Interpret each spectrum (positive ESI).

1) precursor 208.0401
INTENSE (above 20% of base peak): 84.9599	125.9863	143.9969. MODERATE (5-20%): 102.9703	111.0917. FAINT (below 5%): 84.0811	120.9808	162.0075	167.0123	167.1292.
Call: Reads as calcium adduct ion (CaC7H10N3O2+). Observed at 5 s.

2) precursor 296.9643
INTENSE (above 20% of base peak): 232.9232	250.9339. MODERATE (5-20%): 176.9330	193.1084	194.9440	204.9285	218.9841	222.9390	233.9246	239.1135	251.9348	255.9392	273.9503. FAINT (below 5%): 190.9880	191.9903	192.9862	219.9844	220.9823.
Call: Likely inorganic or metal-containing ion. Observed at 14 s.

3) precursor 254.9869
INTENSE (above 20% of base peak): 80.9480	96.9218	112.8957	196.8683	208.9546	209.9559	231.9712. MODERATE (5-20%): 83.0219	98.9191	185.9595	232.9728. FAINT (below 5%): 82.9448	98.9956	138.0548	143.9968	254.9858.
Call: Likely inorganic or metal-containing ion. Observed at 15 s.

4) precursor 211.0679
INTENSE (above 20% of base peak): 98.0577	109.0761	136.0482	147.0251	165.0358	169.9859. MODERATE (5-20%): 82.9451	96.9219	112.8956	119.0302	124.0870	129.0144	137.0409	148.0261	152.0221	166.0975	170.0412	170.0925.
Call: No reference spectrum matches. Formula: undetermined. Small ions: 109.0761 C6H9N2+. Observed at 16 s.

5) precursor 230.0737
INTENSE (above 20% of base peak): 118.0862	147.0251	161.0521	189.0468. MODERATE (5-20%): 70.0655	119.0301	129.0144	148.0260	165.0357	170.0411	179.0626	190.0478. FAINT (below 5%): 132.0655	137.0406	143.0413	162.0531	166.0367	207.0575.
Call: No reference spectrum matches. Formula: undetermined. Observed at 18 s.

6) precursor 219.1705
INTENSE (above 20% of base peak): 70.0655 [C4H8N+]	113.0711 [C5H9N2O+]	114.0551 [C5H8NO2+]	144.1020 [C7H14NO2+ (C3H9NO lost)]	159.0763	201.0869	202.1187. MODERATE (5-20%): 60.0448 [C2H6NO+]	61.0401	71.0496 [C4H7O+]	71.0608 [C3H7N2+]	88.0758 [C4H10NO+]	90.0552 [C3H8NO2+]	115.0870 [C5H11N2O+]	130.0500	145.1057	158.1541 [C9H20NO+ (CH3NO2 lost)]	160.0606.
Call: Best ion formula, uncertain: C10H23N2O3+. Observed at 20 s.

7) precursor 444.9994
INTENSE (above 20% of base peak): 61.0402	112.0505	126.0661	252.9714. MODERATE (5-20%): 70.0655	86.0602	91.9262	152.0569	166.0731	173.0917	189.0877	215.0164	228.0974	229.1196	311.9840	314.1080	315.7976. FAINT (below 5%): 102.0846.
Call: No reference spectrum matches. Formula: undetermined. Small ions: 173.0917 C7H13N2O3+, 126.0661 C5H8N3O+, 112.0505 C4H6N3O+, 86.0602 C4H8NO+, 70.0655 C4H8N+. Commonly read as 70.0655 (proline immonium), though other structures fit. Observed at 21 s.

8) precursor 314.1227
INTENSE (above 20% of base peak): 121.0648 [C8H9O+]	138.0914 [C8H12NO+]. MODERATE (5-20%): 122.0680	166.0724	249.1347	314.1214 [C14H20NO7+ precursor]. FAINT (below 5%): 123.0554	136.0618	139.0946	182.1287	226.1554.
Call: Best ion formula, uncertain: C14H20NO7+. The call may need more than this one scan. Observed at 21 s.

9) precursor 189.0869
INTENSE (above 20% of base peak): 84.0446 [C4H6NO+]	130.0500 [C5H8NO3+ (C2H5NO lost)]. MODERATE (5-20%): 61.0401	84.0810 [C5H10N+]	100.0758 [C5H10NO+ (C2H3NO3 lost)]	102.0551 [C4H8NO2+ (C3H5NO2 lost)]	128.0707 [C6H10NO2+ (CH3NO2 lost)]	130.0863 [C6H12NO2+ (CHNO2 lost)]	142.0500 [C6H8NO3+ (CH5NO lost)]	148.0604 [C5H10NO4+ (C2H3N lost)]	172.0605 [C7H10NO4+ (NH3 lost)]. FAINT (below 5%): 86.0602	131.0536	144.0657	144.1020	147.0764	172.0967	172.1332.
Call: Likely Aceglutamide, CC(=O)NC(CCC(N)=O)C(=O)O (C7H12N2O4, [M+H]+). Class: Carboxylic acids and derivatives. Observed at 22 s.
Possible structures for C7H12N2O4 [M+H]+ (probability): Aceglutamide, CC(=O)NC(CCC(N)=O)C(=O)O: 0.74; none of these: 0.26

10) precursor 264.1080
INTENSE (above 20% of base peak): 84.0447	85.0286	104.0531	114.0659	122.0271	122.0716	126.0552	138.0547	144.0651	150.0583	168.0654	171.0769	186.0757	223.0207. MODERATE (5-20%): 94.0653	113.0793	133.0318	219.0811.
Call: Best ion formula, uncertain: C10H18NO7+. Observed at 24 s.

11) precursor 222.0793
INTENSE (above 20% of base peak): 85.0286 [C4H5O2+]	100.0758	113.0599 [C6H9O2+]	144.0654	145.0497 [C6H9O4+ (C2H7NS lost)]	157.0765	158.0602	175.0867	203.0819	205.0530 [C8H13O4S+ (NH3 lost)]. MODERATE (5-20%): 71.0495 [C4H7O+]	99.0444 [C5H7O2+]	122.0275	130.0653	131.0692	158.0800	159.0646	162.0910.
Call: Best ion formula, uncertain: C8H16NO4S+. The call may need more than this one scan. Observed at 26 s.

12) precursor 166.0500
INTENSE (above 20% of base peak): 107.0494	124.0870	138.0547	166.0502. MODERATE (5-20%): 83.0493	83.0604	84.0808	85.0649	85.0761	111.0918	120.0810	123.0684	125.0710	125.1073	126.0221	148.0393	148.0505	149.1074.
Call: Ion C8H8NO3+, likely [M+H]+ of C8H7NO3; structure open. Observed at 26 s.

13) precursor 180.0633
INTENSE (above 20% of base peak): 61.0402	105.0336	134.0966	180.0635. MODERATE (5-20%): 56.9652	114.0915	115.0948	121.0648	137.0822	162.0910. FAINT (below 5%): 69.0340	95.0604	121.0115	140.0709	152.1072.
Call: The ion is C7H11NNaO3+. This ion alone may not settle the call. Observed at 31 s.

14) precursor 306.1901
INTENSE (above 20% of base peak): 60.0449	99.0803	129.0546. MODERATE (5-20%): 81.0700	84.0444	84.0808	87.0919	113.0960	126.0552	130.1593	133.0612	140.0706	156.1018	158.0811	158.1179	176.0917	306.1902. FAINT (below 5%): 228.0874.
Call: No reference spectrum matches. Tentative formulas, best first: C14H28NO6+ (85% of fragment height). The first would be C14H27NO6 as [M+H]+. Under C14H28NO6+: fragments: 176.0917 C7H14NO4+, 158.1179 C8H16NO2+, 158.0811 C7H12NO3+, 156.1018 C8H14NO2+, 140.0706 C7H10NO2+, 130.1593 C8H20N+, 129.0546 C6H9O3+, 126.0552 C6H8NO2+, 113.0960 C7H13O+, 99.0803 C6H11O+, 84.0808 C5H10N+, 84.0444 C4H6NO+, 81.0700 C6H9+, 60.0449 C2H6NO+. Observed at 34 s.

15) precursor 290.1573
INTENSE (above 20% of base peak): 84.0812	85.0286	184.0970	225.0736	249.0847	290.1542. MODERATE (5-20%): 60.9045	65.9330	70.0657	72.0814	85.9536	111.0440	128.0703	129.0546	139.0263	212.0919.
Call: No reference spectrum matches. Formula: undetermined. Small ions: 85.0286 C4H5O2+, 84.0812 C5H10N+, 72.0814 C4H10N+, 70.0657 C4H8N+. Commonly read as 84.0812 (lysine or pipecolate immonium), though other structures fit. Observed at 35 s.

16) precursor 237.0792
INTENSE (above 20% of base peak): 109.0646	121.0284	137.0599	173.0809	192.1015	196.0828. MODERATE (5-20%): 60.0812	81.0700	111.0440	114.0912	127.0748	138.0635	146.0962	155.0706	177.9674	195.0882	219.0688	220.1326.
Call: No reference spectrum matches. Formula: undetermined. Precursor loses H2O to 219.0688. Small ions: 146.0962 C10H12N+, 81.0700 C6H9+. Observed at 37 s.

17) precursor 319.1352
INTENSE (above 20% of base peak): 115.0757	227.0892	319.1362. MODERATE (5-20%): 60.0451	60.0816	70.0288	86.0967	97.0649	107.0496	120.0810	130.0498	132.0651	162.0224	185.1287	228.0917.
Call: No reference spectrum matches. Formula: undetermined. Small ions: 115.0757 C6H11O2+, 107.0496 C7H7O+, 97.0649 C6H9O+, 86.0967 C5H12N+, 70.0288 C3H4NO+, 60.0816 C3H10N+, 60.0451 C2H6NO+. Observed at 38 s.

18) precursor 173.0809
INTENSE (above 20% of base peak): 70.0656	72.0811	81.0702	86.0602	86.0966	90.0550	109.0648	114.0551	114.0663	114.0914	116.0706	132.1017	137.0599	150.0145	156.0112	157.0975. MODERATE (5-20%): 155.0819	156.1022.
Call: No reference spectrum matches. Formula: undetermined. Precursor loses 2 H2O to 137.0599, CH2O2 + H2O to 109.0648. Small ions: 116.0706 C5H10NO2+, 114.0663 C4H8N3O+, 114.0551 C5H8NO2+, 109.0648 C7H9O+, 81.0702 C6H9+, 70.0656 C4H8N+. Commonly read as 70.0656 (proline immonium), though other structures fit. Observed at 40 s.

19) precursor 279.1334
INTENSE (above 20% of base peak): 120.0809 [C8H10N+]	132.0656 [C5H10NO3+]	279.1342 [C14H19N2O4+ precursor]. MODERATE (5-20%): 86.0602 [C4H8NO+]	116.0707 [C5H10NO2+]	121.0841	136.0761 [C8H10NO+]	137.0597 [C8H9O2+]	149.0237 [C8H5O3+]	162.0226. FAINT (below 5%): 70.0655	105.0702	109.0645	126.0222	130.0495	133.0689	179.0711	197.0818.
Call: Tentatively NC(Cc1ccccc1)C(=O)N1CC(O)CC1C(=O)O or a related isomer (C14H18N2O4, [M+H]+). Class: Carboxylic acids and derivatives. Observed at 42 s.
Possible structures for C14H18N2O4 [M+H]+ (probability): NC(Cc1ccccc1)C(=O)N1CC(O)CC1C(=O)O: 0.69; NC(Cc1ccccc1)C(=O)OC1CNC(C(=O)O)C1: 0.03; none of these: 0.28

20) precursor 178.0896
INTENSE (above 20% of base peak): 55.0549 [C4H7+]	90.0550 [C3H8NO2+ (C4H8S lost)]	97.0649 [C6H9O+ (CH7NOS lost)]	101.0598 [C5H9O2+ (C2H7NS lost)]	120.0445	137.0824	141.0909	161.0632 [C7H13O2S+ (NH3 lost)]. MODERATE (5-20%): 61.0112 [C2H5S+]	61.0402	69.0699 [C5H9+]	74.0606 [C3H8NO+]	75.0265 [C3H7S+]	95.0609	114.0918 [C6H12NO+ (CH4OS lost)]	123.0808	138.0549	138.0662.
Call: Ion C7H16NO2S+, likely [M+H]+ of C7H15NO2S; structure open. Observed at 42 s.

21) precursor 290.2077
INTENSE (above 20% of base peak): 84.0809 [C5H10N+]	140.1071 [C8H14NO+]	227.1389 [C11H19N2O3+ (C2H9NO lost)]	245.1496 [C11H21N2O4+ (C2H7N lost)]. MODERATE (5-20%): 141.1105	203.1389 [C9H19N2O3+ (C4H9NO lost)]. FAINT (below 5%): 59.0609 [C2H7N2+]	71.0859	189.0702	246.1536	281.8886.
Call: Ion C13H28N3O4+, likely [M+H]+ of C13H27N3O4; structure open. Observed at 44 s.
Possible structures for C13H24N2O4 [M+NH4]+ (probability): N-octanoylglutamine, CCCCCCCC(=O)NC(CCC(N)=O)C(=O)O: 0.19; none of these: 0.81

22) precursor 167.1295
INTENSE (above 20% of base peak): 84.0809 [C5H10N+ (C3H5N3 lost)]	85.0762 [C4H9N2+ (C4H6N2 lost)]	111.0917 [C6H11N2+ (C2H4N2 lost)]	124.0870 [C6H10N3+ (C2H5N lost)]. MODERATE (5-20%): 83.0605 [C4H7N2+ (C4H8N2 lost)]	94.0651 [C6H8N+ (C2H7N3 lost)]	99.0921 [C5H11N2+ (C3H4N2 lost)]	109.0761 [C6H9N2+ (C2H6N2 lost)]	112.0952	125.0708	127.0392	140.0344	150.0189	150.0549	150.0661	150.1026 [C8H12N3+ (NH3 lost)]. FAINT (below 5%): 84.9600	126.1026 [C6H12N3+ (C2H3N lost)].
Call: Ion C8H15N4+, likely [M+H]+ of C8H14N4; structure open. Observed at 47 s.

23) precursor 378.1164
INTENSE (above 20% of base peak): 162.0548 [C9H8NO2+]	202.0838 [C10H13NNaO2+]	378.1157 [C16H21NNaO8+ precursor]. MODERATE (5-20%): 203.0861	248.9736	266.9838	271.9911. FAINT (below 5%): 67.9981	155.0662	217.1745.
Call: Best ion formula, uncertain: C16H21NNaO8+. A better scan would help confirm this. Observed at 49 s.

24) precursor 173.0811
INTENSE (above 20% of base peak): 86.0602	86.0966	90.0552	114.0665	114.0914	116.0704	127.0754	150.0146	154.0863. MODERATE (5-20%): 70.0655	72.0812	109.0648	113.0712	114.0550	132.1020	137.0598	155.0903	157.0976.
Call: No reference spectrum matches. Formula: undetermined. Precursor loses 2 H2O to 137.0598, CH2O2 to 127.0754, CH2O2 + H2O to 109.0648. Small ions: 127.0754 C7H11O2+, 116.0704 C5H10NO2+, 114.0550 C5H8NO2+, 113.0712 C5H9N2O+, 109.0648 C7H9O+, 70.0655 C4H8N+. Commonly read as 70.0655 (proline immonium), though other structures fit. Observed at 63 s.

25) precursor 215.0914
INTENSE (above 20% of base peak): 95.0854 [C7H11+]	98.0602	99.0804 [C6H11O+]	127.0753 [C7H11O2+ (C3H4O3 lost)]	137.0596 [C8H9O2+ (C2H6O3 lost)]	151.0752 [C9H11O2+ (CH2O2 + H2O lost)]	155.0706 [C8H11O3+ (C2H4O2 lost)]	156.1018	168.1022	173.0807 [C8H13O4+ (C2H2O lost)]	196.0966. MODERATE (5-20%): 76.0397	83.0494 [C5H7O+]	109.0647 [C7H9O+]	123.0804 [C8H11O+ (C2H4O4 lost)]	156.0741	179.0699 [C10H11O3+ (2 H2O lost)]	198.1116.
Call: Ion C10H15O5+, likely [M+H]+ of C10H14O5; structure open. Observed at 64 s.

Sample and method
Source: Rattus norvegicus
Acquired on: Q Exactive
Study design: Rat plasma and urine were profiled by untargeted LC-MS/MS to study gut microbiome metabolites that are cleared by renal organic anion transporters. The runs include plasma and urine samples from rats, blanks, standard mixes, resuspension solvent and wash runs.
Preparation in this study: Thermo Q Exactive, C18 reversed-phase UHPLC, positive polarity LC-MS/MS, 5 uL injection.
Method: C18 RP-UHPLC, Q Exactive, positive mode
Material: urine
Keywords: Urine, Plasma, metabolomics
MassIVE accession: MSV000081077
